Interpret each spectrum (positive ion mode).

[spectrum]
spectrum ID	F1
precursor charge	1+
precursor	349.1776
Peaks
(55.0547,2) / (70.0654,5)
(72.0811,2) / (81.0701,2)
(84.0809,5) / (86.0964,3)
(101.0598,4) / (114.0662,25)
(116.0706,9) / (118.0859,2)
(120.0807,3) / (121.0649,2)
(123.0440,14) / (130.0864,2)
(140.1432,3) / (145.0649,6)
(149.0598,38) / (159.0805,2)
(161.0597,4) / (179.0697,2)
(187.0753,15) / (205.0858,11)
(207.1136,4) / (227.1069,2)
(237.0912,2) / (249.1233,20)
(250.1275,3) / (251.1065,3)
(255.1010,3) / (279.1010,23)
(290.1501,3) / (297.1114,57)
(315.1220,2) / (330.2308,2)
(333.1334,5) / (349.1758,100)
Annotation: Best ion formula, uncertain: C18H25N2O5+. A better scan would help confirm this. Confidence 0.71. It comes off at 132 s.

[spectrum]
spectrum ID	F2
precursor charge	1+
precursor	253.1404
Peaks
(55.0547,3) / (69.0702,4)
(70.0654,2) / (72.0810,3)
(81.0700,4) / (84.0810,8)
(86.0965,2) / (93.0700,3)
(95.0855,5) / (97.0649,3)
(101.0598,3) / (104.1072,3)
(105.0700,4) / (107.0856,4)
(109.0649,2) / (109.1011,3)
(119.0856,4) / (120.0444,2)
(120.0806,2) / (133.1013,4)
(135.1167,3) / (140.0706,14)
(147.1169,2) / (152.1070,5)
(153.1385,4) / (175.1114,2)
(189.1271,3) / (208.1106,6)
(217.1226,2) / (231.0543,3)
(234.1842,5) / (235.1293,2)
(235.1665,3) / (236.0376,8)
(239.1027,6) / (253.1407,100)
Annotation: Precursor loses H2O to 235.1293. Low-mass fragments fit 109.1011 C8H13+, 95.0855 C7H11+, 84.0810 C5H10N+, 81.0700 C6H9+, 69.0702 C5H9+. It comes off at 134 s.

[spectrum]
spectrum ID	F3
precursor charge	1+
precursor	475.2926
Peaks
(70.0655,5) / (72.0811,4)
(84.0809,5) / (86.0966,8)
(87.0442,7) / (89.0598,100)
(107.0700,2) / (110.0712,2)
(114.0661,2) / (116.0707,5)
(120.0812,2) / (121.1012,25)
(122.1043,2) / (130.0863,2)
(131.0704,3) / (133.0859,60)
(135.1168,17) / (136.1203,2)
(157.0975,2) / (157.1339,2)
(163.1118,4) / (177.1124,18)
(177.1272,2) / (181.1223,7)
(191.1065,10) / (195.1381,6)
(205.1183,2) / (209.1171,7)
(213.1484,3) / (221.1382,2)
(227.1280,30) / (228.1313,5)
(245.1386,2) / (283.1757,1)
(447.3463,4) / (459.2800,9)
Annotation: Low-mass fragments fit 135.1168 C10H15+, 89.0598 C4H9O2+, 87.0442 C4H7O2+, 86.0966 C5H12N+, 84.0809 C5H10N+. It comes off at 134 s.

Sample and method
Organism: Mus musculus
MS platform: Q Exactive
Study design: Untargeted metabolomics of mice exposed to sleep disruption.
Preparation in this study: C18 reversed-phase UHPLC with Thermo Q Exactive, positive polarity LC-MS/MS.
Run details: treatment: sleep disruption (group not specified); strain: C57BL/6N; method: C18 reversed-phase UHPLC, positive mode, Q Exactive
Title: ONR MouseStudy
